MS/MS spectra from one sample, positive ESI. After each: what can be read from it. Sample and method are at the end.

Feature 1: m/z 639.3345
639.3370; 100% <precursor>,
579.3173; 26% <C31H47O10+>,
637.3557; 18%,
519.2906; 12%,
459.2744; 9%,
580.3203; 9%,
399.2498; 7% <C23H36NaO4+>,
133.0863; 7%,
520.3005; 6%,
257.2262; 4% <C19H29+>,
339.2276; 4% <C21H32NaO2+>,
460.2743; 4%,
517.3132; 4%,
227.1977; 3%
Annotation?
Ion formula probably C31H52NaO12+. This scan alone may not settle the call. (p = 0.78). RT 6.6 min.

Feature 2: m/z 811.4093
811.4097; 100% <precursor>,
809.4331; 34%,
751.3856; 26% <C37H60NaO14+>,
809.5291; 17%,
691.3671; 13%,
807.5355; 10%,
571.3242; 10% <C31H48NaO8+>,
752.3982; 9% <C39H60O14+•>,
511.3041; 7% <C29H44NaO6+>,
749.4219; 7%,
173.1312; 7% <C13H17+>,
631.3411; 7% <C33H52NaO10+>,
451.2786; 5% <C27H40NaO4+>,
808.5453; 5%
Best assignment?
Ion formula probably C39H64NaO16+. This scan alone may not settle the call. (p = 0.79). RT 6.6 min.

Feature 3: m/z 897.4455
897.4473; 100% <precursor>,
895.4683; 27%,
837.4241; 13%,
777.4057; 7% <C41H61O14+>,
597.3477; 7% <C28H53O13+>,
717.3877; 7%,
657.3615; 6%,
537.3153; 6% <C31H46NaO6+>,
838.4263; 6%,
894.5869; 5%,
893.5804; 5%,
895.5838; 5%,
894.5198; 4%,
835.4441; 4% <C42H68NaO15+>
Best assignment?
Ion formula probably C43H70NaO18+. This scan alone may not settle the call. (p = 0.71). RT 6.6 min.

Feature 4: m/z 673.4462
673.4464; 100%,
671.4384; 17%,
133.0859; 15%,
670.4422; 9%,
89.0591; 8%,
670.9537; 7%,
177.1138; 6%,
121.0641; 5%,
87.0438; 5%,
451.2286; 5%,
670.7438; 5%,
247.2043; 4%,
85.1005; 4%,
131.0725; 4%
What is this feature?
Low-mass fragments fit 89.0591 C4H9O2+, 87.0438 C4H7O2+, 85.1005 C6H13+. Often a marker: 89.0591 (polyethylene glycol unit); isomers are possible. Formula: undetermined. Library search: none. RT 6.6 min.

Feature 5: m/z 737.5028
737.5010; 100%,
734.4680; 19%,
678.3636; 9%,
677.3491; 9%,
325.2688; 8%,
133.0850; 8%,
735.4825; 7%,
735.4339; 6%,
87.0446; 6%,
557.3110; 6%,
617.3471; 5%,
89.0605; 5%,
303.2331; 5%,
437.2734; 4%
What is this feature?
Ion formula probably C36H74NaO13+. Another ion of the same compound would help confirm this. RT 6.6 min.

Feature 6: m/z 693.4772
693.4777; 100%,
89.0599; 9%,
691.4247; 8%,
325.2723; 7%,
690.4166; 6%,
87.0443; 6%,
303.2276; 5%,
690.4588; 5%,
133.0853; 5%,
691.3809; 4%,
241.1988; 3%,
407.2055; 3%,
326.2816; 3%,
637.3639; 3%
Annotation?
Ion formula probably C34H70NaO12+. Another ion of the same compound would help confirm this. RT 6.6 min.

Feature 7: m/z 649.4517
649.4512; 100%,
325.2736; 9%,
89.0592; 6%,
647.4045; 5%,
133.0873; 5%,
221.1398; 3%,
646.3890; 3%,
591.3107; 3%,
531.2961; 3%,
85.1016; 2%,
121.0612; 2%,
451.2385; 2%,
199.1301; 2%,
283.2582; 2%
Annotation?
Ion formula probably C32H66NaO11+. This scan alone may not settle the call. RT 6.6 min.

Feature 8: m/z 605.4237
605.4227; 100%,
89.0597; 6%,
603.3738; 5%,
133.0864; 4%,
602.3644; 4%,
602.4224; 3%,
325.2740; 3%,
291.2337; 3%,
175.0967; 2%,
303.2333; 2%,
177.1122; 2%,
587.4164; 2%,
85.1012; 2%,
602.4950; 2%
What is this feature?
Ion formula probably C30H62NaO10+. This scan alone may not settle the call. RT 6.6 min.

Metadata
Sample origin: Homo sapiens
MS platform: maXis
Study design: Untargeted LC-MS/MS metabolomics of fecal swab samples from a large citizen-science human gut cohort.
Material: feces
Clinical group: healthy
Extract: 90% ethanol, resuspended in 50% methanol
Data set: AmericanGut3K dataset
Tags: Fecal
Repository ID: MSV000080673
